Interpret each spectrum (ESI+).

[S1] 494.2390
strong (>30%): 237.091 [C16H13O2+] 279.138 297.148 [C19H21O3+]
medium (5-30%): 181.049 [C9H9O4+] 211.075 [C14H11O2+] 223.075 [C15H11O2+] 223.111 238.095 251.106 [C17H15O2+] 261.127 [C19H17O+] 262.131 280.141 298.151
weak (<5%): 99.081 133.065 199.075 225.091 251.144 [C18H19O+]
Result: Ion formula C25H36NO9+; adduct and structure open. Estimated probability 1.00. Retention time: 2.5 min.

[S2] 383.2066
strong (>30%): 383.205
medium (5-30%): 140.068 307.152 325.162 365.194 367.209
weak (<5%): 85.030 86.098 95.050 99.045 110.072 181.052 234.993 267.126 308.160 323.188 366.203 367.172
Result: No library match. No formula scored well. Retention time: 2.1 min.

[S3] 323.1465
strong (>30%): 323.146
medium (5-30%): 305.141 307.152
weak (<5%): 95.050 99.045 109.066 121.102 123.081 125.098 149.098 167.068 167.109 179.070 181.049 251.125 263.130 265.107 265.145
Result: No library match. No formula scored well. By mass alone: 123.081 C8H11O+, 121.102 C9H13+, 99.045 C5H7O2+, 95.050 C6H7O+. Retention time: 2.2 min.

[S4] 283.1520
strong (>30%): 283.151 [C13H24NaO5+ precursor]
medium (5-30%): 99.044 [C5H7O2+] 265.141 [C13H22NaO4+ (loss of H2O)]
weak (<5%): 95.050 [C6H7O+] 99.081 [C6H11O+] 109.065 [C7H9O+] 115.087 119.086 [C9H11+] 123.081 [C8H11O+] 125.061 187.112 [C13H15O+ (loss of H9NaO4)] 189.091 205.122 [C13H17O2+ (loss of H7NaO3)] 207.101 225.110 [C10H18NaO4+ (loss of C3H6O)] 229.126 247.133 266.145
Result: Likely formula C13H24O5 ([M+Na]+, ion C13H24NaO5+). This scan alone may not settle the call. Estimated probability 0.75. Retention time: 2.2 min.

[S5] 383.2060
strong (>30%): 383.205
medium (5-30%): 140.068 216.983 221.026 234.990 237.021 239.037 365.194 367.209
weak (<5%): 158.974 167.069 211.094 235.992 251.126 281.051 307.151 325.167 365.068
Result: Tentative composition C18H32NaO7+. This scan alone may not settle the call. Retention time: 2.2 min.

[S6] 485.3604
strong (>30%): 102.092 [C5H12NO+] 485.358 [C26H49N2O6+ precursor]
medium (5-30%): 103.095 123.117 [C9H15+] 128.107 [C7H14NO+] 184.170 [C11H22NO+] 302.196 [C15H28NO5+]
weak (<5%): 81.070 84.081 [C5H10N+ tetrahydropyridinium (piperidine type)] 140.068 303.200
Result: Likely CC1(C)CC(OC(=O)CCC(=O)OC2CC(C)(C)N(CCO)C(C)(C)C2)CC(C)(C)N1CCO (C26H48N2O6, [M+H]+). Likely class: Piperidines. Estimated probability 0.72. Retention time: 2.2 min.
Possible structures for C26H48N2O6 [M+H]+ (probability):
CC1(C)CC(OC(=O)CCC(=O)OC2CC(C)(C)N(CCO)C(C)(C)C2)CC(C)(C)N1CCO: 72%
CCON1C(C)(C)CC(OC(=O)CCC(=O)OC2CC(C)(C)N(OCC)C(C)(C)C2)CC1(C)C: 4%
not listed: 24%

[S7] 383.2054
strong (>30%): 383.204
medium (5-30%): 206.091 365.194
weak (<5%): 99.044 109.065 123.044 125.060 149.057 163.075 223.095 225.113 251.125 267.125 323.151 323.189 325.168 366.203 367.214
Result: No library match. No formula scored well. By mass alone: 125.060 C7H9O2+, 109.065 C7H9O+, 99.044 C5H7O2+. Retention time: 2.4 min.

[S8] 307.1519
strong (>30%): 307.151 [C15H24NaO5+ precursor]
medium (5-30%): 167.068 [C7H12NaO3+] 211.075 225.091 289.141 [C15H22NaO4+ (loss of H2O)]
weak (<5%): 95.051 99.045 [C5H7O2+] 107.086 [C8H11+] 109.065 [C7H9O+] 123.082 125.096 [C8H13O+] 149.096 [C10H13O+] 181.049 [C9H9O4+] 249.112 251.126 [C12H20NaO4+ (loss of C3H4O)] 263.107 291.101 291.162
Result: Likely formula C15H24O5 ([M+Na]+, ion C15H24NaO5+). This scan alone may not settle the call. Estimated probability 0.75. Retention time: 2.5 min.

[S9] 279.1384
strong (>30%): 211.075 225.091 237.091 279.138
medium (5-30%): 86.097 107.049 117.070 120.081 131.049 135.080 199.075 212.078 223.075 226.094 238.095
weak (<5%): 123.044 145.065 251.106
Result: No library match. Tentative formulas, best first: C11H23N2O4S+ (85% of fragment height). Losses from the precursor: C3H6 to 237.091, C4H8 to 223.075, C5H8 to 211.075. By mass alone: 123.044 C7H7O2+, 120.081 C8H10N+, 117.070 C9H9+, 107.049 C7H7O+, 86.097 C5H12N+. Commonly read as 120.081 (phenylalanine immonium), 86.097 (leucine or isoleucine immonium), though other structures fit. Retention time: 2.4 min.

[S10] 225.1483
strong (>30%): 99.044 [C5H7O2+] 107.086 [C8H11+] 109.066 119.086 [C9H11+] 121.101 [C9H13+] 123.081 [C8H11O+] 139.075 [C8H11O2+ (loss of C5H10O)] 149.098 167.070 [C9H11O3+ (loss of C4H10)] 207.138 [C13H19O2+ (loss of H2O)]
medium (5-30%): 93.070 [C7H9+] 95.050 [C6H7O+] 111.082 137.096 [C9H13O+ (loss of C4H8O2)] 161.135 165.127 [C11H17O+ (loss of C2H4O2)] 167.109 177.057
Result: Likely formula C13H20O3 ([M+H]+, ion C13H21O3+). Estimated probability 0.74. Retention time: 2.1 min.

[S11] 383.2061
strong (>30%): 383.204 [C18H32NaO7+ precursor]
medium (5-30%): 365.194 [C18H30NaO6+ (loss of H2O)]
weak (<5%): 95.051 98.977 99.045 123.044 [C7H7O2+] 140.070 167.072 181.049 [C9H9O4+] 189.093 206.094 [C12H14O3+•] 219.101 251.125 [C12H20NaO4+] 305.098 323.182 [C16H28NaO5+ (loss of C2H4O2)] 325.162 [C15H26NaO6+ (loss of C3H6O)] 366.203 367.211
Result: Likely formula C18H32O7 ([M+Na]+, ion C18H32NaO7+). This scan alone may not settle the call. Estimated probability 0.71. Retention time: 2.3 min.

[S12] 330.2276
strong (>30%): 127.075 [C7H11O2+] 137.060 [C8H9O2+] 151.075 [C9H11O2+] 189.091 255.101 287.127
medium (5-30%): 76.040 85.065 [C5H9O+] 99.045 123.081 [C8H11O+] 149.060 [C9H9O2+] 163.075 [C10H11O2+] 181.050 [C9H9O4+] 211.075 227.110 253.085 285.112 296.186 [C16H26NO4+ (loss of CH6O)]
Result: Tentative composition C17H32NO5+. This scan alone may not settle the call. Estimated probability 0.83. Retention time: 2.5 min.

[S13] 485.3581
strong (>30%): 102.092 [C5H12NO+] 485.358 [C26H49N2O6+ precursor]
medium (5-30%): 103.095 123.117 [C9H15+] 128.107 [C7H14NO+] 140.068 184.170 [C11H22NO+] 302.196 [C15H28NO5+]
weak (<5%): 81.070 84.081 [C5H10N+ tetrahydropyridinium (piperidine type)] 303.199 335.094
Result: Likely CC1(C)CC(OC(=O)CCC(=O)OC2CC(C)(C)N(CCO)C(C)(C)C2)CC(C)(C)N1CCO (C26H48N2O6, [M+H]+). Likely class: Piperidines. Estimated probability 0.72. Retention time: 2.1 min.
Possible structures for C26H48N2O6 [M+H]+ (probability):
CC1(C)CC(OC(=O)CCC(=O)OC2CC(C)(C)N(CCO)C(C)(C)C2)CC(C)(C)N1CCO: 72%
CCON1C(C)(C)CC(OC(=O)CCC(=O)OC2CC(C)(C)N(OCC)C(C)(C)C2)CC1(C)C: 4%
not listed: 24%

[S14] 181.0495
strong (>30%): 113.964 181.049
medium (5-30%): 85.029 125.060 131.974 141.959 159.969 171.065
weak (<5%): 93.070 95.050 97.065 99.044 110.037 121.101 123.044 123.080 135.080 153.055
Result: Ion formula C9H9O4+; adduct and structure open. Retention time: 2.5 min.

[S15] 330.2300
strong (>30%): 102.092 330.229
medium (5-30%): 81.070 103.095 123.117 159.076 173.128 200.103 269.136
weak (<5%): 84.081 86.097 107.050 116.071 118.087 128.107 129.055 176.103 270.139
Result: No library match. Tentative formulas, best first: C16H33N3O2P+ (65% of fragment height). By mass alone: 123.117 C9H15+, 102.092 C5H12NO+, 81.070 C6H9+. Retention time: 2.2 min.

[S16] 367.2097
strong (>30%): 236.139 367.210 [C18H32NaO6+ precursor]
medium (5-30%): 218.129 237.142 349.200 [C18H30NaO5+ (loss of H2O)]
weak (<5%): 95.086 99.044 123.080 148.050 165.091 181.049 219.132 225.074 251.090 309.167 [C15H26NaO5+ (loss of C3H6O)] 349.163 350.202 351.214
Result: Tentatively delta14-9-PhytoF, CCC(O)C=CC(O)C1CC(O)C(CCCCCCCC(=O)O)O1 or a related isomer (C18H32O6, [M+Na]+). This scan alone may not settle the call. Estimated probability 0.52. Retention time: 2.5 min.
Possible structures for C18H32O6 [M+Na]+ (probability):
delta14-9-PhytoF, CCC(O)C=CC(O)C1CC(O)C(CCCCCCCC(=O)O)O1: 12%
delta10-13-PhytoF, CCC1OC(C(O)C=CC(O)CCCCCCCC(=O)O)CC1O: 5%
delta14-10-PhytoF, CCC(O)C=CC1OC(C(O)CCCCCCCC(=O)O)CC1O: 5%
FA 18:2+4O, CCC(O)C1CC(O)C(C=CC(O)CCCCCCCC(=O)O)O1: 5%
CCC(O)C1CC(O)C(CC=CCC(O)CCCCCC(=O)O)O1: 4%
not listed: 69%

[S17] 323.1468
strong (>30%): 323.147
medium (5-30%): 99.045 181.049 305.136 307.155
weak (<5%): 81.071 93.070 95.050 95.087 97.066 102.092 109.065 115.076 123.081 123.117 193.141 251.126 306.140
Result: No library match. No formula scored well. Losses from the precursor: H2O to 305.136. By mass alone: 123.117 C9H15+, 123.081 C8H11O+, 115.076 C6H11O2+, 109.065 C7H9O+, 102.092 C5H12NO+, 99.045 C5H7O2+, 95.050 C6H7O+, 93.070 C7H9+, 81.071 C6H9+. Retention time: 2.4 min.

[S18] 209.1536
strong (>30%): 93.070 [C7H9+] 99.044 [C5H7O2+] 99.081 [C6H11O+] 109.101 [C8H13+] 123.081 [C8H11O+ (loss of C5H10O)] 125.096 [C8H13O+ (loss of C5H8O)] 133.101 [C10H13+ (loss of C3H8O2)] 151.112 [C10H15O+ (loss of C3H6O)] 153.091 [C9H13O2+ (loss of C4H8)] 167.070 209.153 [C13H21O2+ precursor]
medium (5-30%): 83.050 [C5H7O+] 107.086 [C8H11+] 109.065 [C7H9O+] 119.086 [C9H11+ (loss of C4H10O2)] 135.080 [C9H11O+ (loss of C4H10O)] 173.132 [C13H17+ (loss of 2 H2O)] 191.143 [C13H19O+ (loss of H2O)]
Result: Ion formula C13H21O2+; adduct and structure open. This scan alone may not settle the call. Estimated probability 0.98. Retention time: 2.3 min.

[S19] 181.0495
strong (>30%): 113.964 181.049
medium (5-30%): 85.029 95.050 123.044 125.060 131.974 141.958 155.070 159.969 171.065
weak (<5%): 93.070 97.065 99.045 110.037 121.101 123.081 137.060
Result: Ion formula C9H9O4+; adduct and structure open. Retention time: 2.4 min.

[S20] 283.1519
strong (>30%): 123.043 [C7H7O2+] 251.125 [C12H20NaO4+ (loss of CH4O)] 283.151 [C13H24NaO5+ precursor]
medium (5-30%): 93.070 [C7H9+] 95.050 [C6H7O+] 99.044 [C5H7O2+] 109.065 [C7H9O+] 121.029 [C7H5O2+] 123.081 [C8H11O+] 125.096 [C8H13O+] 139.075 [C8H11O2+] 165.090 167.071 207.101 225.111 247.133 252.129 265.142 [C13H22NaO4+ (loss of H2O)]
Result: Tentative composition C13H24NaO5+. This scan alone may not settle the call. Estimated probability 0.77. Retention time: 2.4 min.

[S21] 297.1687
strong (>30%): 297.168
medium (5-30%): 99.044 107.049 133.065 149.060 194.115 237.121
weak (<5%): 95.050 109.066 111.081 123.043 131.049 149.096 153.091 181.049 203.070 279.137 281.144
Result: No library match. No formula scored well. By mass alone: 149.096 C10H13O+, 111.081 C7H11O+, 107.049 C7H7O+, 99.044 C5H7O2+, 95.050 C6H7O+. Retention time: 2.2 min.

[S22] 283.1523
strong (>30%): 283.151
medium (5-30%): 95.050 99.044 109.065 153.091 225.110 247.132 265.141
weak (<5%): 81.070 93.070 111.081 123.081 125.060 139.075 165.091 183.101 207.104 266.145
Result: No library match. Tentative formulas, best first: C13H24NaO5+ (87% of fragment height). Losses from the precursor: H2O to 265.141, 2 H2O to 247.132. By mass alone: 125.060 C7H9O2+, 111.081 C7H11O+, 109.065 C7H9O+, 99.044 C5H7O2+, 93.070 C7H9+, 81.070 C6H9+. Retention time: 2.3 min.

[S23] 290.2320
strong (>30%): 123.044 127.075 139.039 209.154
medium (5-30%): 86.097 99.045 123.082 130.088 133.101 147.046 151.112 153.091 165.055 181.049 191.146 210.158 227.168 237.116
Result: Tentative composition C15H32NO4+. This scan alone may not settle the call. Retention time: 2.3 min.

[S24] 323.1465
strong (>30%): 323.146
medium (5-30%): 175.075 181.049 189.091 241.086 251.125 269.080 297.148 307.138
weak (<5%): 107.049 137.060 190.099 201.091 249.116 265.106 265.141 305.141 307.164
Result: Tentative composition C15H24NaO6+. This scan alone may not settle the call. Retention time: 2.3 min.

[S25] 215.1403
strong (>30%): 154.123 [C9H16NO+ (loss of CH3NO2)] 155.107 [C9H15O2+ (loss of CH4N2O)] 215.139 [C10H19N2O3+ precursor]
medium (5-30%): 83.086 [C6H11+] 85.040 [C3H5N2O+] 95.086 [C7H11+] 97.102 [C7H13+] 109.101 [C8H13+] 125.096 [C8H13O+ (loss of C2H6N2O2)] 137.096 [C9H13O+ (loss of CH6N2O2)] 156.110 172.133 [C9H18NO2+ (loss of HNCO)]
weak (<5%): 81.070 [C6H9+] 99.044 [C5H7O2+] 107.086 [C8H11+] 119.086 [C9H11+ (loss of CH8N2O3)] 126.128 [C8H16N+ (loss of C2H3NO3)] 179.106
Result: Tentative composition C10H19N2O3+. Estimated probability 0.83. Retention time: 2.2 min.

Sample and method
Listed for the study as a whole: Homo sapiens, environmental samples
MS platform: Orbitrap (Q-Exactive)
Study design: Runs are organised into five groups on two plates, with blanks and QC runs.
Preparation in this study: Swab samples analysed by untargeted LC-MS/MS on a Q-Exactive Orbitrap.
Material: swab
